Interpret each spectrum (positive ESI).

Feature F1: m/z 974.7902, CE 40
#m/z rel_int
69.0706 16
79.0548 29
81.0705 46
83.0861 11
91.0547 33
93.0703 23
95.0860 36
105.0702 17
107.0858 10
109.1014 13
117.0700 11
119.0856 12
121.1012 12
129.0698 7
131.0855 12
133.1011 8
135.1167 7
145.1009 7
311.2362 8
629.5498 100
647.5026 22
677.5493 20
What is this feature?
Fragments with one fitting formula: 145.1009 C11H13+, 135.1167 C10H15+, 133.1011 C10H13+, 131.0855 C10H11+, 129.0698 C10H9+, 121.1012 C9H13+, 119.0856 C9H11+, 117.0700 C9H9+, 109.1014 C8H13+, 107.0858 C8H11+, 105.0702 C8H9+, 95.0860 C7H11+, 93.0703 C7H9+, 91.0547 C7H7+, 83.0861 C6H11+, 81.0705 C6H9+, 79.0548 C6H7+, 69.0706 C5H9+. Often a marker: 91.0547 (benzyl or tropylium); isomers are possible. The spectrum may be mixed. Observed at 15.9 min.

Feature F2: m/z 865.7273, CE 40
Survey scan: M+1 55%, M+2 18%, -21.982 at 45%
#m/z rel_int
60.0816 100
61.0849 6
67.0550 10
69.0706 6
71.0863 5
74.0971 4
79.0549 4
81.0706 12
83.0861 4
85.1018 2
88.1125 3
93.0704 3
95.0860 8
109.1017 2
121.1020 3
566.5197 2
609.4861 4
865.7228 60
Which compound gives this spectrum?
Composition C54H98NaO6+; not identified further. Another ion of the same compound would help confirm this. Much of the strong signal is not assigned to this ion. Observed at 16.0 min.

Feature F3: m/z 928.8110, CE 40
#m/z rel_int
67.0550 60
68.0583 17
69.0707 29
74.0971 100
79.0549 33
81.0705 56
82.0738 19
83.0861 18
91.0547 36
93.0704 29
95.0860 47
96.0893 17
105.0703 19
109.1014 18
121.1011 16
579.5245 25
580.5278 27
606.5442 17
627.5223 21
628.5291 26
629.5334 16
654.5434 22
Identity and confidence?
Fragments with one fitting formula: 121.1011 C9H13+, 109.1014 C8H13+, 105.0703 C8H9+, 95.0860 C7H11+, 93.0704 C7H9+, 91.0547 C7H7+, 83.0861 C6H11+, 81.0705 C6H9+, 79.0549 C6H7+, 74.0971 C4H12N+, 69.0707 C5H9+, 67.0550 C5H7+. Often a marker: 91.0547 (benzyl or tropylium); isomers are possible. The spectrum may be mixed. Observed at 16.0 min.

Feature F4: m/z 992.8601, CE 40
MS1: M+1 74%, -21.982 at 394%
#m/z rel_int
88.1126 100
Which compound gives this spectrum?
Tentative composition C64H114NO6+. A better scan would help confirm this. Observed at 15.9 min.

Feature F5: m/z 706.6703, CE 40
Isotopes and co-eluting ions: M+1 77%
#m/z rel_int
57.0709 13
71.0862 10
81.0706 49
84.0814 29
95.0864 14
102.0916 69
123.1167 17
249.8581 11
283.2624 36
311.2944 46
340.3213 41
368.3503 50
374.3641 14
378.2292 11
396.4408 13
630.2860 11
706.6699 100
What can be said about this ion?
Fragments with one fitting formula: 123.1167 C9H15+, 95.0864 C7H11+, 84.0814 C5H10N+, 81.0706 C6H9+, 71.0862 C5H11+, 57.0709 C4H9+. Often a marker: 84.0814 (lysine or pipecolate immonium); isomers are possible. Observed at 15.9 min.

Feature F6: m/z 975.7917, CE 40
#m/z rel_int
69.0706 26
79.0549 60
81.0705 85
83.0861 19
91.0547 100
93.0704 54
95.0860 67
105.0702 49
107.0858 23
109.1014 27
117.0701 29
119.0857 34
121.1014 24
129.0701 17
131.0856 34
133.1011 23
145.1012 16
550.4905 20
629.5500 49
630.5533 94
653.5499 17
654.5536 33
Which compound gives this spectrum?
Fragments with one fitting formula: 145.1012 C11H13+, 133.1011 C10H13+, 131.0856 C10H11+, 129.0701 C10H9+, 121.1014 C9H13+, 119.0857 C9H11+, 117.0701 C9H9+, 109.1014 C8H13+, 107.0858 C8H11+, 105.0702 C8H9+, 95.0860 C7H11+, 93.0704 C7H9+, 91.0547 C7H7+, 83.0861 C6H11+, 81.0705 C6H9+, 79.0549 C6H7+, 69.0706 C5H9+. Often a marker: 91.0547 (benzyl or tropylium); isomers are possible. The spectrum may be mixed. Observed at 16.0 min.

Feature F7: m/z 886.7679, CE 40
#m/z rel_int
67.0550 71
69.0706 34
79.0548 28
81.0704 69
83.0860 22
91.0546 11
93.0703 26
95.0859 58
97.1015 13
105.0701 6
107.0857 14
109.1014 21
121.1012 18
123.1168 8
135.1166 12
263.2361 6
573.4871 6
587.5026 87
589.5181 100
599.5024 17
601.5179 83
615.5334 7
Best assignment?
Fragments with one fitting formula: 135.1166 C10H15+, 123.1168 C9H15+, 121.1012 C9H13+, 109.1014 C8H13+, 107.0857 C8H11+, 105.0701 C8H9+, 97.1015 C7H13+, 95.0859 C7H11+, 93.0703 C7H9+, 91.0546 C7H7+, 83.0860 C6H11+, 81.0704 C6H9+, 79.0548 C6H7+, 69.0706 C5H9+, 67.0550 C5H7+. The spectrum may be mixed. Observed at 16.0 min.

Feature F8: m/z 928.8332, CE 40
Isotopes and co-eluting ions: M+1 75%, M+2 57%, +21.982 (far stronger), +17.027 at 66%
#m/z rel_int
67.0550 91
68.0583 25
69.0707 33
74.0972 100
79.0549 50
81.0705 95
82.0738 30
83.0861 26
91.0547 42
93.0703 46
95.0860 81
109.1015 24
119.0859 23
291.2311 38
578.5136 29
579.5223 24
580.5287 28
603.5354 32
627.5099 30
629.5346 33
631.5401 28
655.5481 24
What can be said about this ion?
Tentative composition C59H110NO6+. Observed at 16.0 min.
Peaks:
  67.0550 C5H7+
  69.0707 C5H9+
  79.0549 C6H7+
  81.0705 C6H9+
  83.0861 C6H11+
  91.0547 C7H7+
  93.0703 C7H9+
  95.0860 C7H11+
  109.1015 C8H13+
  119.0859 C9H11+
  291.2311 C19H31O2+
  578.5136 C36H68NO4+
  580.5287 C36H70NO4+
  603.5354 C39H71O4+

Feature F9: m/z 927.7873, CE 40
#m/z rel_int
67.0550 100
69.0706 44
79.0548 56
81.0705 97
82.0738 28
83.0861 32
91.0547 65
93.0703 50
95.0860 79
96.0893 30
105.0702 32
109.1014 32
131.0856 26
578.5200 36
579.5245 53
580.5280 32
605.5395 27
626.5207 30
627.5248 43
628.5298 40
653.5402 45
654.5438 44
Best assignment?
Fragments with one fitting formula: 131.0856 C10H11+, 109.1014 C8H13+, 105.0702 C8H9+, 95.0860 C7H11+, 93.0703 C7H9+, 91.0547 C7H7+, 83.0861 C6H11+, 81.0705 C6H9+, 79.0548 C6H7+, 69.0706 C5H9+, 67.0550 C5H7+. Often a marker: 91.0547 (benzyl or tropylium); isomers are possible. The spectrum may be mixed. Observed at 16.0 min.

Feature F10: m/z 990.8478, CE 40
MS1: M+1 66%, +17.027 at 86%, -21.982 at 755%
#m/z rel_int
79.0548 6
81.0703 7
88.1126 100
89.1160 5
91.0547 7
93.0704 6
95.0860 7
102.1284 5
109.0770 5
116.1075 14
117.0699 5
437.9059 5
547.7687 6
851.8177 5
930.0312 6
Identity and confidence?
Tentative composition C64H112NO6+. Observed at 15.9 min.
Peaks:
  79.0548 C6H7+
  81.0703 C6H9+
  91.0547 C7H7+
  93.0704 C7H9+
  95.0860 C7H11+
  117.0699 C9H9+

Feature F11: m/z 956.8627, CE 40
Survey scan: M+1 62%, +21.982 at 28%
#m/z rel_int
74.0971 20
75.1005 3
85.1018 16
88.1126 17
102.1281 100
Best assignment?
Tentative composition C61H114NO6+. Observed at 15.9 min.
Peaks:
  85.1018 C6H13+

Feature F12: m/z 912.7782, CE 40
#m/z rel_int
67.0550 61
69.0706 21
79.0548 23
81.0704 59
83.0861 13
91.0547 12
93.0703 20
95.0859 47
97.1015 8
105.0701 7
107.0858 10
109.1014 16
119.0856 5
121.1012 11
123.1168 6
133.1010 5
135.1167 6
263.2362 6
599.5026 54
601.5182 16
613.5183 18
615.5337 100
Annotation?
Fragments with one fitting formula: 135.1167 C10H15+, 133.1010 C10H13+, 123.1168 C9H15+, 121.1012 C9H13+, 109.1014 C8H13+, 107.0858 C8H11+, 105.0701 C8H9+, 97.1015 C7H13+, 95.0859 C7H11+, 93.0703 C7H9+, 91.0547 C7H7+, 83.0861 C6H11+, 81.0704 C6H9+, 79.0548 C6H7+, 69.0706 C5H9+, 67.0550 C5H7+. The spectrum may be mixed. Observed at 16.0 min.

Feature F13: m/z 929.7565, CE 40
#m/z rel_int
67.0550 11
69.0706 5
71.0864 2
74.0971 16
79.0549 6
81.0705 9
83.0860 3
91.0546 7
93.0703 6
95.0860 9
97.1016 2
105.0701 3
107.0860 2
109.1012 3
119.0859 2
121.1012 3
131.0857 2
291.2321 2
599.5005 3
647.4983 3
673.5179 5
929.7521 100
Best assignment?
Fragments with one fitting formula: 131.0857 C10H11+, 121.1012 C9H13+, 119.0859 C9H11+, 109.1012 C8H13+, 107.0860 C8H11+, 105.0701 C8H9+, 97.1016 C7H13+, 95.0860 C7H11+, 93.0703 C7H9+, 91.0546 C7H7+, 83.0860 C6H11+, 81.0705 C6H9+, 79.0549 C6H7+, 74.0971 C4H12N+, 71.0864 C5H11+, 69.0706 C5H9+, 67.0550 C5H7+. Often a marker: 91.0546 (benzyl or tropylium); isomers are possible. The spectrum may be mixed. Observed at 16.0 min.

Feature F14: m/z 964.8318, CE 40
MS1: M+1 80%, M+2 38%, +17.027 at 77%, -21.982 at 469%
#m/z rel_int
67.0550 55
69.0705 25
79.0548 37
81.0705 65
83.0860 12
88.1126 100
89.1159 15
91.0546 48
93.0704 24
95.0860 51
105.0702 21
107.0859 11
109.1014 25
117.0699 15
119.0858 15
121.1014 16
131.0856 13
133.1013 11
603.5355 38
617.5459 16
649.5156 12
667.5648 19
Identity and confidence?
Tentative composition C62H110NO6+. Observed at 16.0 min.
Peaks:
  67.0550 C5H7+
  69.0705 C5H9+
  79.0548 C6H7+
  81.0705 C6H9+
  83.0860 C6H11+
  91.0546 C7H7+
  93.0704 C7H9+
  95.0860 C7H11+
  105.0702 C8H9+
  107.0859 C8H11+
  109.1014 C8H13+
  117.0699 C9H9+
  119.0858 C9H11+
  121.1014 C9H13+
  131.0856 C10H11+
  133.1013 C10H13+
  603.5355 C39H71O4+
  667.5648 C44H75O4+

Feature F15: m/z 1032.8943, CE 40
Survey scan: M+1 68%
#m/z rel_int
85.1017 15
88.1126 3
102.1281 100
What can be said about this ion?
Tentative composition C67H118NO6+. Observed at 15.9 min.
Peaks:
  85.1017 C6H13+

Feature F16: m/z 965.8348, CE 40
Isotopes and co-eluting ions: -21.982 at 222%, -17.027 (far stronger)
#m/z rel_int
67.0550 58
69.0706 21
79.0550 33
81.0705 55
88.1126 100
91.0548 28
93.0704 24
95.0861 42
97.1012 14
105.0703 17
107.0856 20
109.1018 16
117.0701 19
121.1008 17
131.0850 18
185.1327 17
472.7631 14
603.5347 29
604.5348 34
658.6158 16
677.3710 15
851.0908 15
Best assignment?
Tentative composition C62H110NO6+. What was isolated is the M+1 isotope of that ion. Observed at 15.9 min.

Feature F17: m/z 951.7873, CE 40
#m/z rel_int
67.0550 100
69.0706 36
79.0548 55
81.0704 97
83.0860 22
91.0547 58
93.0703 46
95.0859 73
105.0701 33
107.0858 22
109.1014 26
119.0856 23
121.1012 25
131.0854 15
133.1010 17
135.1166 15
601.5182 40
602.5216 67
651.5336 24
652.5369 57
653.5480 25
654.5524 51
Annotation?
Fragments with one fitting formula: 135.1166 C10H15+, 133.1010 C10H13+, 131.0854 C10H11+, 121.1012 C9H13+, 119.0856 C9H11+, 109.1014 C8H13+, 107.0858 C8H11+, 105.0701 C8H9+, 95.0859 C7H11+, 93.0703 C7H9+, 91.0547 C7H7+, 83.0860 C6H11+, 81.0704 C6H9+, 79.0548 C6H7+, 69.0706 C5H9+, 67.0550 C5H7+. Often a marker: 91.0547 (benzyl or tropylium); isomers are possible. The spectrum may be mixed. Observed at 15.9 min.

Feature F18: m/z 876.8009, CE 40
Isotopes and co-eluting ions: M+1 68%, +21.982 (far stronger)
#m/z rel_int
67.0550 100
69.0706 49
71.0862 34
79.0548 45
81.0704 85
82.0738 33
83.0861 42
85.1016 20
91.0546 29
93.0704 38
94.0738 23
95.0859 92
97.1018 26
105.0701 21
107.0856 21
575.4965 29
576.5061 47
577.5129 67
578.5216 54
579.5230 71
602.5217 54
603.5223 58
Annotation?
Tentative composition C55H106NO6+. Observed at 16.0 min.
Peaks:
  67.0550 C5H7+
  69.0706 C5H9+
  71.0862 C5H11+
  79.0548 C6H7+
  81.0704 C6H9+
  83.0861 C6H11+
  85.1016 C6H13+
  91.0546 C7H7+
  93.0704 C7H9+
  95.0859 C7H11+
  97.1018 C7H13+
  105.0701 C8H9+
  107.0856 C8H11+
  575.4965 C36H65NO4+•
  603.5223 C38H69NO4+•

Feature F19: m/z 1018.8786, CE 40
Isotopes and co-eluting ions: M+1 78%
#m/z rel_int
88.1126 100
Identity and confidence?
Tentative composition C66H116NO6+. A better scan would help confirm this. Observed at 15.9 min.

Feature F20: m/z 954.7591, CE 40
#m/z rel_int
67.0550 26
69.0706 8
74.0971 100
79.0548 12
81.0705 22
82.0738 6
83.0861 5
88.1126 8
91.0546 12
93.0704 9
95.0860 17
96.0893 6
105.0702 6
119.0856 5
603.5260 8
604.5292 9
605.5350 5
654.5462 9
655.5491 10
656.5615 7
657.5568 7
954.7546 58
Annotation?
Composition C61H102NaO6+; not identified further. What was isolated is the M+1 isotope of that ion. The spectrum may be mixed. Observed at 16.0 min.

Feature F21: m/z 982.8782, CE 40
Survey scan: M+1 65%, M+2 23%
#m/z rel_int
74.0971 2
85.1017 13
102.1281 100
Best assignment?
Tentative composition C63H116NO6+. Likely class: Glycerolipids. Observed at 15.9 min.
Peaks:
  85.1017 C6H13+

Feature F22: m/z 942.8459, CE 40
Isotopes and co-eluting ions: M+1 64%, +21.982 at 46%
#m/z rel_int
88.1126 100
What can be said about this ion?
Tentative composition C60H112NO6+. A better scan would help confirm this. Observed at 15.9 min.

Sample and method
Organism or sample type: Mus musculus
MS platform: Thermo Q Exactive Plus Orbitrap
Sample metadata: method: positive ion mode, reversed phase C18; material: heart; treatment: sham surgery (control); genotype: Fgf21 floxed control (wild type); time: 2 weeks post-surgery; surgery: Sham
Study: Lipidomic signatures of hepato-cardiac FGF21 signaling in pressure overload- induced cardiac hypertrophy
